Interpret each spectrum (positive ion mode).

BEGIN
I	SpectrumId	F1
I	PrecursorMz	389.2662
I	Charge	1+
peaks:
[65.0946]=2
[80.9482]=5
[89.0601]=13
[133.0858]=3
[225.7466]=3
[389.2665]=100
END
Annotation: Tentative composition C24H37O4+. A better scan would help confirm this. Elutes at 5.3 min.

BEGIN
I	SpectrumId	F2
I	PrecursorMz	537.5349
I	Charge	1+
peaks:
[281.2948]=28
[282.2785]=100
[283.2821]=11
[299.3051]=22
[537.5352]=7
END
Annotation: [M+H]+ of C34H68N2O2; a weak lead is N-[2-(hexadecanoylamino)ethyl]hexadecanamide, CCCCCCCCCCCCCCCC(=O)NCCNC(=O)CCCCCCCCCCCCCCC or something close to it. Class: Fatty Acyls. Elutes at 5.3 min.
Peak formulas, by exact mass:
  m/z 537.5352 C34H69N2O2+ (precursor)
  m/z 299.3051 C18H39N2O+
  m/z 282.2785 C18H36NO+
  m/z 281.2948 C18H37N2+
Structure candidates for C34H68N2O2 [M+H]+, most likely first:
  N-[2-(hexadecanoylamino)ethyl]hexadecanamide, CCCCCCCCCCCCCCCC(=O)NCCNC(=O)CCCCCCCCCCCCCCC (68%)
  something else (32%)

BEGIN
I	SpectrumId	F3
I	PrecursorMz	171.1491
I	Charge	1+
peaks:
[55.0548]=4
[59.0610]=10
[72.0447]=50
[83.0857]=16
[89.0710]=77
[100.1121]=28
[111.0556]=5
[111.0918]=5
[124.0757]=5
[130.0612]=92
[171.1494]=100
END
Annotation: C9H19N2O+; most likely C9H18N2O as [M+H]+. No structure assigned. Elutes at 5.3 min.
Peak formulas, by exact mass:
  m/z 171.1494 C9H19N2O+ (precursor)
  m/z 111.0918 C6H11N2+
  m/z 100.1121 C6H14N+
  m/z 89.0710 C3H9N2O+
  m/z 83.0857 C6H11+
  m/z 72.0447 C3H6NO+
  m/z 59.0610 C2H7N2+
  m/z 55.0548 C4H7+
Structure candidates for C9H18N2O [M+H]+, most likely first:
  3-amino-N-cyclohexylpropanamide, NCCC(=O)NC1CCCCC1 (21%)
  3-amino-N-(1-methylcyclopentyl)propanamide, CC1(NC(=O)CCN)CCCC1 (5%)
  2-amino-N-cyclohexylpropanamide, CC(N)C(=O)NC1CCCCC1 (3%)
  3-Cyclohexyl-1,1-dimethylurea, CN(C)C(=O)NC1CCCCC1 (3%)
  something else (68%)

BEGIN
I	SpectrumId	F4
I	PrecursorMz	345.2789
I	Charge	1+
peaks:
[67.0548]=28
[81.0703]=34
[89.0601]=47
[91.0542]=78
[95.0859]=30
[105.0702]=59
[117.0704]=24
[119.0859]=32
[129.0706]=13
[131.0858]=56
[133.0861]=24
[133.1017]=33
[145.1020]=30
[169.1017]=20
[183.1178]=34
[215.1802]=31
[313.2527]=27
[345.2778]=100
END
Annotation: A weak lead: FA 22:4;O methyl ester, C23H38O3, [M+H-H2O]+. Elutes at 5.3 min.
Peak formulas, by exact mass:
  m/z 345.2778 C23H37O2+ (precursor)
  m/z 313.2527 C22H33O+
  m/z 215.1802 C16H23+
  m/z 183.1178 C14H15+
  m/z 169.1017 C13H13+
  m/z 145.1020 C11H13+
  m/z 133.1017 C10H13+
  m/z 131.0858 C10H11+
  m/z 129.0706 C10H9+
  m/z 119.0859 C9H11+
  m/z 117.0704 C9H9+
  m/z 105.0702 C8H9+
  m/z 95.0859 C7H11+
  m/z 91.0542 C7H7+
  m/z 81.0703 C6H9+
  m/z 67.0548 C5H7+

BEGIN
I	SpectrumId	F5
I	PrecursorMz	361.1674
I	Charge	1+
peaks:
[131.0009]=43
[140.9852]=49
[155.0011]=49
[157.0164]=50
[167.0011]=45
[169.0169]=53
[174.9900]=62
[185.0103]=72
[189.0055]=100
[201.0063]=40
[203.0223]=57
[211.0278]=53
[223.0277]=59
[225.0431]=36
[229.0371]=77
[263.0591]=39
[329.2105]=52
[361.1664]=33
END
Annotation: Reads as nickel adduct ion (NiC17H35O2S+). Elutes at 5.3 min.

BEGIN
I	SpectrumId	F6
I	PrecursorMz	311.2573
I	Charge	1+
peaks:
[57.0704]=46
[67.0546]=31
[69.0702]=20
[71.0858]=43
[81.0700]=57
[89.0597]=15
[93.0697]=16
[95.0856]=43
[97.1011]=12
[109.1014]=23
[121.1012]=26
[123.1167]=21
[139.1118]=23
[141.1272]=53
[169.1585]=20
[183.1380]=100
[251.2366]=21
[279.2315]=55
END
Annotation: C19H35O3+; most likely C19H34O3 as [M+H]+. No structure assigned. Elutes at 5.4 min.
Peak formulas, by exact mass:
  m/z 279.2315 C18H31O2+
  m/z 251.2366 C17H31O+
  m/z 183.1380 C11H19O2+
  m/z 169.1585 C11H21O+
  m/z 141.1272 C9H17O+
  m/z 139.1118 C9H15O+
  m/z 123.1167 C9H15+
  m/z 121.1012 C9H13+
  m/z 109.1014 C8H13+
  m/z 97.1011 C7H13+
  m/z 95.0856 C7H11+
  m/z 93.0697 C7H9+
  m/z 81.0700 C6H9+
  m/z 71.0858 C5H11+
  m/z 69.0702 C5H9+
  m/z 67.0546 C5H7+
  m/z 57.0704 C4H9+

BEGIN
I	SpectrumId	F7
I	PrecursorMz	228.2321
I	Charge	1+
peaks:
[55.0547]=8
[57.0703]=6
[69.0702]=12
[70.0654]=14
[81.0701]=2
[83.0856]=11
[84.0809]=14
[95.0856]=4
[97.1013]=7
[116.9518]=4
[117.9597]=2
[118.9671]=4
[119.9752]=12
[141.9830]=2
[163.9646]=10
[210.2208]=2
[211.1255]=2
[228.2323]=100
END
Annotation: C14H30NO+; most likely C14H29NO as [M+H]+. No structure assigned. Elutes at 5.4 min.
Peak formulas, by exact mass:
  m/z 228.2323 C14H30NO+ (precursor)
  m/z 210.2208 C14H28N+
  m/z 97.1013 C7H13+
  m/z 95.0856 C7H11+
  m/z 84.0809 C5H10N+
  m/z 83.0856 C6H11+
  m/z 81.0701 C6H9+
  m/z 70.0654 C4H8N+
  m/z 69.0702 C5H9+
  m/z 57.0703 C4H9+
  m/z 55.0547 C4H7+

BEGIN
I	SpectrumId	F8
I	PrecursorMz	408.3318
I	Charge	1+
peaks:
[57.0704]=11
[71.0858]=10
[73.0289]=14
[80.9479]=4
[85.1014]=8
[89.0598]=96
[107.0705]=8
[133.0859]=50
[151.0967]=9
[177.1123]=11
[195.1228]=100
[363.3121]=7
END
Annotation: [M+NH4]+ of C21H42O6; a weak lead is 2-[2-[2-(2-dodecoxyethoxy)ethoxy]ethoxy]ethyl formate, CCCCCCCCCCCCOCCOCCOCCOCCOC=O or something close to it. Class: Carboxylic acids and derivatives. Elutes at 5.4 min.
Peak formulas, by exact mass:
  m/z 363.3121 C20H43O5+
  m/z 195.1228 C8H19O5+
  m/z 151.0967 C6H15O4+
  m/z 107.0705 C4H11O3+
  m/z 85.1014 C6H13+
  m/z 73.0289 C3H5O2+
  m/z 71.0858 C5H11+
  m/z 57.0704 C4H9+
Structure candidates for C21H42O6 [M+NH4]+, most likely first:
  2-[2-[2-(2-dodecoxyethoxy)ethoxy]ethoxy]ethyl formate, CCCCCCCCCCCCOCCOCCOCCOCCOC=O (70%)
  something else (30%)

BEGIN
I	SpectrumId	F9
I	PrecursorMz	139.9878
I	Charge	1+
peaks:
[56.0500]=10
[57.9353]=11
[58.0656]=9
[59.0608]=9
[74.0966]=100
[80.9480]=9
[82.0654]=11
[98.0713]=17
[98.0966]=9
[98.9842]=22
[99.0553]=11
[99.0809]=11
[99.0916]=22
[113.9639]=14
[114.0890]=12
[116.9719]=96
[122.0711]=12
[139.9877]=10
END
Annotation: Likely inorganic or metal-containing ion. A better scan would help confirm this. Elutes at 5.4 min.

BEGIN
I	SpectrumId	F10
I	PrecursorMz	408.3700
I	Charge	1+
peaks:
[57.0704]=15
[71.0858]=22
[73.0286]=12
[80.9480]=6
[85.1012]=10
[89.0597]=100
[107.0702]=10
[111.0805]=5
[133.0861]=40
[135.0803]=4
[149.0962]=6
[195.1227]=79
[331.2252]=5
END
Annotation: [M+NH4]+ of C22H46O5; a weak lead is 2-[2-[2-(2-tetradecoxyethoxy)ethoxy]ethoxy]ethanol, CCCCCCCCCCCCCCOCCOCCOCCOCCO or something close to it. Class: Organooxygen compounds. Elutes at 5.4 min.
Peak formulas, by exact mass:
  m/z 195.1227 C8H19O5+
  m/z 149.0962 C10H13O+
  m/z 135.0803 C9H11O+
  m/z 111.0805 C7H11O+
  m/z 107.0702 C4H11O3+
  m/z 85.1012 C6H13+
  m/z 73.0286 C3H5O2+
  m/z 71.0858 C5H11+
  m/z 57.0704 C4H9+
Structure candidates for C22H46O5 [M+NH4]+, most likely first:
  2-[2-[2-(2-tetradecoxyethoxy)ethoxy]ethoxy]ethanol, CCCCCCCCCCCCCCOCCOCCOCCOCCO (62%)
  something else (38%)

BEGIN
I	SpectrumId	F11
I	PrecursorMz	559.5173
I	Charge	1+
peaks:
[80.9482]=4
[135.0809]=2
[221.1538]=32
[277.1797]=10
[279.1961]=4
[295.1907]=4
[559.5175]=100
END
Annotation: Likely inorganic or metal-containing ion. A better scan would help confirm this. Elutes at 5.4 min.

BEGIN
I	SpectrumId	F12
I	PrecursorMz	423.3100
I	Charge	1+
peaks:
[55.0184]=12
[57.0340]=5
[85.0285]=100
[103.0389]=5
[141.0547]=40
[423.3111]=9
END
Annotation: Tentative composition C25H43O5+. Elutes at 5.5 min.
Peak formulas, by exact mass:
  m/z 423.3111 C25H43O5+ (precursor)
  m/z 141.0547 C7H9O3+
  m/z 103.0389 C4H7O3+
  m/z 85.0285 C4H5O2+
  m/z 57.0340 C3H5O+
  m/z 55.0184 C3H3O+

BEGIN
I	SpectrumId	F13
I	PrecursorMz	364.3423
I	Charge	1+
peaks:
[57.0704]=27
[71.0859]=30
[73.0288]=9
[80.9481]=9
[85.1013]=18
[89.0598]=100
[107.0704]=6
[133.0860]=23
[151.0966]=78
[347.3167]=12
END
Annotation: Likely 2-[2-(2-tetradecoxyethoxy)ethoxy]ethanol, CCCCCCCCCCCCCCOCCOCCOCCO or a close isomer (C20H42O4, [M+NH4]+). Class: Organooxygen compounds. Elutes at 5.5 min.
Peak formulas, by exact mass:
  m/z 347.3167 C20H43O4+
  m/z 151.0966 C6H15O4+
  m/z 107.0704 C4H11O3+
  m/z 85.1013 C6H13+
  m/z 73.0288 C3H5O2+
  m/z 71.0859 C5H11+
  m/z 57.0704 C4H9+
Structure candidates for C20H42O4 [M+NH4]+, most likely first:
  2-[2-(2-tetradecoxyethoxy)ethoxy]ethanol, CCCCCCCCCCCCCCOCCOCCOCCO (71%)
  something else (29%)

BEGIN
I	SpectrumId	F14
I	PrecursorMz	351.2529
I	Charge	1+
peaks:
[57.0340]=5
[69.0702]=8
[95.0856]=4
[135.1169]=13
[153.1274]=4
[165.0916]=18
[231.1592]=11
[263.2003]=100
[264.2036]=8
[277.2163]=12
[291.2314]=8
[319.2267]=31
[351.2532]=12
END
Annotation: C21H35O4+; most likely C21H34O4 as [M+H]+. No structure assigned. Elutes at 5.5 min.
Peak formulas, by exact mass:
  m/z 351.2532 C21H35O4+ (precursor)
  m/z 319.2267 C20H31O3+
  m/z 291.2314 C19H31O2+
  m/z 277.2163 C18H29O2+
  m/z 263.2003 C17H27O2+
  m/z 231.1592 C12H23O4+
  m/z 165.0916 C10H13O2+
  m/z 153.1274 C10H17O+
  m/z 135.1169 C10H15+
  m/z 95.0856 C7H11+
  m/z 69.0702 C5H9+
  m/z 57.0340 C3H5O+

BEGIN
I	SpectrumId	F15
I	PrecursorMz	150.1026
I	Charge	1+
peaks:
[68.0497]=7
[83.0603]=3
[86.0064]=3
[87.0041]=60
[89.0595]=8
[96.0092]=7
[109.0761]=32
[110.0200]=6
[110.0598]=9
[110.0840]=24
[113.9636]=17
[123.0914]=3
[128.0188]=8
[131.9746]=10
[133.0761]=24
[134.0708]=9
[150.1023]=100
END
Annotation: Ion formula C8H12N3+; adduct and structure open. A better scan would help confirm this. Elutes at 5.5 min.

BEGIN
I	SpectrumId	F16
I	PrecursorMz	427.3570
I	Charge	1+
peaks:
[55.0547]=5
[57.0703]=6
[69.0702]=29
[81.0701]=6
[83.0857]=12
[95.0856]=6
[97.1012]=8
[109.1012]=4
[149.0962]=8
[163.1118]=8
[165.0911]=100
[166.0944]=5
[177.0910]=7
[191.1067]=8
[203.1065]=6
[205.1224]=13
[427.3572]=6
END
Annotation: C29H47O2+; most likely C29H46O2 as [M+H]+. No structure assigned. Class: Prenol lipids. Elutes at 5.5 min.
Peak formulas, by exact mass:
  m/z 427.3572 C29H47O2+ (precursor)
  m/z 205.1224 C13H17O2+
  m/z 203.1065 C13H15O2+
  m/z 191.1067 C12H15O2+
  m/z 177.0910 C11H13O2+
  m/z 165.0911 C10H13O2+
  m/z 163.1118 C11H15O+
  m/z 149.0962 C10H13O+
  m/z 109.1012 C8H13+
  m/z 97.1012 C7H13+
  m/z 95.0856 C7H11+
  m/z 83.0857 C6H11+
  m/z 81.0701 C6H9+
  m/z 69.0702 C5H9+
  m/z 57.0703 C4H9+
  m/z 55.0547 C4H7+
Structure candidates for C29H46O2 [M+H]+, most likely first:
  CC(C)=CCCC(C)=CCCC(C)CCCC1(C)CCc2c(C)c(O)c(C)c(C)c2O1 (49%)
  something else (51%)

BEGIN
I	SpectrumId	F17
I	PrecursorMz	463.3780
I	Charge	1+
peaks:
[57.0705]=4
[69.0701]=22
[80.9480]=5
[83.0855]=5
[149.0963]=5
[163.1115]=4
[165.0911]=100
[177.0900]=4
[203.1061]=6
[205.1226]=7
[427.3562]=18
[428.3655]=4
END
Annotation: [M+H]+ of C29H50O4; a weak lead is Cc1c(C)c2c(c(C)c1O)CCC(C)(CCCC(C)CCCC(C)(O)CCCC(C)(C)O)O2 or something close to it. Class: Prenol lipids. Elutes at 5.5 min.
Peak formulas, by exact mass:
  m/z 427.3562 C29H47O2+
  m/z 205.1226 C13H17O2+
  m/z 203.1061 C13H15O2+
  m/z 165.0911 C10H13O2+
  m/z 163.1115 C11H15O+
  m/z 149.0963 C10H13O+
  m/z 83.0855 C6H11+
  m/z 69.0701 C5H9+
  m/z 57.0705 C4H9+
Structure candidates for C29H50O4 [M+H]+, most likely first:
  Cc1c(C)c2c(c(C)c1O)CCC(C)(CCCC(C)CCCC(C)(O)CCCC(C)(C)O)O2 (14%)
  Cc1c(C)c2c(c(C)c1O)CCC(C)(CCCC(C)CC(O)CC(C)CCCC(C)(C)O)O2 (5%)
  something else (81%)

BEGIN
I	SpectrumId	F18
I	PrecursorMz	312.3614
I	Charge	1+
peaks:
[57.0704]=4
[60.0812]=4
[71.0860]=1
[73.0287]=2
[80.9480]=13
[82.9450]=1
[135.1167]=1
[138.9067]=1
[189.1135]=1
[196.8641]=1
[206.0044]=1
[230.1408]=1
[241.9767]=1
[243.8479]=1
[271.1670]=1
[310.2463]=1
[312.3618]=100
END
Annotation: Ion formula C21H46N+; adduct and structure open. A better scan would help confirm this. Elutes at 5.5 min.

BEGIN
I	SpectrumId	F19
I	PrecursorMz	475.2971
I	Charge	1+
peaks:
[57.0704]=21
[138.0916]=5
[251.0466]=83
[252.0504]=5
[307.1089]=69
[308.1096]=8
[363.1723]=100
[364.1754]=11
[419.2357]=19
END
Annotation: C28H44O4P+; most likely C28H43O4P as [M+H]+. No structure assigned. Class: Organic phosphoric acids and derivatives. Elutes at 5.6 min.
Peak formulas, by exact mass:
  m/z 419.2357 C24H36O4P+
  m/z 363.1723 C20H28O4P+
  m/z 307.1089 C16H20O4P+
  m/z 251.0466 C12H12O4P+
  m/z 57.0704 C4H9+
Structure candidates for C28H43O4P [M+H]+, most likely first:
  bis(2,4-ditert-butylphenyl) hydrogen phosphate, CC(C)(C)c1ccc(OP(=O)(O)Oc2ccc(C(C)(C)C)cc2C(C)(C)C)c(C(C)(C)C)c1 (30%)
  bis(2,6-ditert-butylphenyl) hydrogen phosphate, CC(C)(C)c1cccc(C(C)(C)C)c1OP(=O)(O)Oc1c(C(C)(C)C)cccc1C(C)(C)C (7%)
  CC(C)(C)CC(C)(C)c1ccc(OP(=O)(O)Oc2ccc(C(C)(C)CC(C)(C)C)cc2)cc1 (4%)
  bis(3,5-ditert-butylphenyl) hydrogen phosphate, CC(C)(C)c1cc(OP(=O)(O)Oc2cc(C(C)(C)C)cc(C(C)(C)C)c2)cc(C(C)(C)C)c1 (3%)
  something else (56%)

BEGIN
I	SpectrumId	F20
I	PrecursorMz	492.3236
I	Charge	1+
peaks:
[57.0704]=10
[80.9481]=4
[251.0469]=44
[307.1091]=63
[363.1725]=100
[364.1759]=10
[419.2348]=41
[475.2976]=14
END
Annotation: Tentatively bis(2,4-ditert-butylphenyl) hydrogen phosphate, CC(C)(C)c1ccc(OP(=O)(O)Oc2ccc(C(C)(C)C)cc2C(C)(C)C)c(C(C)(C)C)c1 (C28H43O4P, [M+NH4]+). Class: Organic phosphoric acids and derivatives. Elutes at 5.6 min.
Peak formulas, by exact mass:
  m/z 475.2976 C28H44O4P+
  m/z 419.2348 C24H36O4P+
  m/z 363.1725 C20H28O4P+
  m/z 307.1091 C16H20O4P+
  m/z 251.0469 C12H12O4P+
  m/z 57.0704 C4H9+
Structure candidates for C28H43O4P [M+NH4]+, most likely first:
  bis(2,4-ditert-butylphenyl) hydrogen phosphate, CC(C)(C)c1ccc(OP(=O)(O)Oc2ccc(C(C)(C)C)cc2C(C)(C)C)c(C(C)(C)C)c1 (64%)
  bis(2,6-ditert-butylphenyl) hydrogen phosphate, CC(C)(C)c1cccc(C(C)(C)C)c1OP(=O)(O)Oc1c(C(C)(C)C)cccc1C(C)(C)C (4%)
  bis(3,5-ditert-butylphenyl) hydrogen phosphate, CC(C)(C)c1cc(OP(=O)(O)Oc2cc(C(C)(C)C)cc(C(C)(C)C)c2)cc(C(C)(C)C)c1 (3%)
  something else (29%)

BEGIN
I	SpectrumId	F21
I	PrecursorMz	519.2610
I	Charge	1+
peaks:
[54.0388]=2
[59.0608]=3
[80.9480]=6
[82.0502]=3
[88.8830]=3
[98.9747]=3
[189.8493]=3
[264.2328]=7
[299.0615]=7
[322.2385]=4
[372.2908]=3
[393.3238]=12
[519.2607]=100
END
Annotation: Tentative composition C24H40N4NaO5S+. Another ion of the same compound would help confirm this. Elutes at 5.6 min.

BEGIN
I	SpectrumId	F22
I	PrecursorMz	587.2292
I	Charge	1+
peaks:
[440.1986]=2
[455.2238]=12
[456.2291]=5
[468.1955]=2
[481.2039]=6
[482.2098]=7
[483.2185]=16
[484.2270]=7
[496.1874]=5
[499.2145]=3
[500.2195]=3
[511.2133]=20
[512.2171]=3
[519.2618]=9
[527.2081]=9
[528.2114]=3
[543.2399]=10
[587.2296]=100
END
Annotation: C35H31N4O5+; most likely C35H30N4O5 as [M+H]+. No structure assigned. Class: Tetrapyrroles and derivatives. Elutes at 5.6 min.
Peak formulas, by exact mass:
  m/z 587.2296 C35H31N4O5+ (precursor)
  m/z 543.2399 C34H31N4O3+
  m/z 527.2081 C33H27N4O3+
  m/z 511.2133 C33H27N4O2+
  m/z 499.2145 C32H27N4O2+
  m/z 496.1874 C29H26N3O5+
  m/z 484.2270 C34H30NO2+
  m/z 468.1955 C33H26NO2+
Structure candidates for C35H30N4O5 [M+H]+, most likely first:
  C=CC1=C(C)c2cc3[nH]c(c(C=CC(=O)O)c3C)c3c4nc(cc5[nH]c(cc1n2)c(C)c5C=C)C(C)=C4C(=O)C3C(=O)OC (44%)
  something else (56%)

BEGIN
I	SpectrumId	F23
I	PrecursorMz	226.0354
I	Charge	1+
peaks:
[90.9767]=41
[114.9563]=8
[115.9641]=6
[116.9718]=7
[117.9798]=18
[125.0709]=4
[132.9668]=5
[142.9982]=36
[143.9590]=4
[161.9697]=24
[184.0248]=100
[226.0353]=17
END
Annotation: Likely inorganic or metal-containing ion. A better scan would help confirm this. Elutes at 5.6 min.

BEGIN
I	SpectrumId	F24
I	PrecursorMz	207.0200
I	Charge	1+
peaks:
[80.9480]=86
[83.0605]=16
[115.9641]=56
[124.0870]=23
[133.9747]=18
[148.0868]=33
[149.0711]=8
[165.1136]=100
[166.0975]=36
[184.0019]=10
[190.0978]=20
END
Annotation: No annotation. Elutes at 5.6 min.

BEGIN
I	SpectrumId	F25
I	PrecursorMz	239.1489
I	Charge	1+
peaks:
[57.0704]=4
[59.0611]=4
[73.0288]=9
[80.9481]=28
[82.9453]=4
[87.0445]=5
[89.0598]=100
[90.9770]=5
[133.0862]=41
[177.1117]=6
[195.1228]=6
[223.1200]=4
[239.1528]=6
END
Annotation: [M+H]+ of C10H22O6, probably pentaethylene glycol, OCCOCCOCCOCCOCCO. Class: Organooxygen compounds. Elutes at 5.7 min.
Peak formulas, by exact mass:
  m/z 195.1228 C8H19O5+
  m/z 177.1117 C8H17O4+
  m/z 133.0862 C6H13O3+
  m/z 89.0598 C4H9O2+
  m/z 87.0445 C4H7O2+
  m/z 73.0288 C3H5O2+
  m/z 57.0704 C4H9+
Structure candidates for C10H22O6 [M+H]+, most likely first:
  pentaethylene glycol, OCCOCCOCCOCCOCCO (90%)
  something else (10%)

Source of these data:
Source given for the study: environmental samples
Acquired on: Q Exactive
Preparation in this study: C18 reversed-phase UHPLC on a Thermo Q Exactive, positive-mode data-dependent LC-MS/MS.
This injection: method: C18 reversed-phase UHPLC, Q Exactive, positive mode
Project: EMP 500 Metabolomics
Accession: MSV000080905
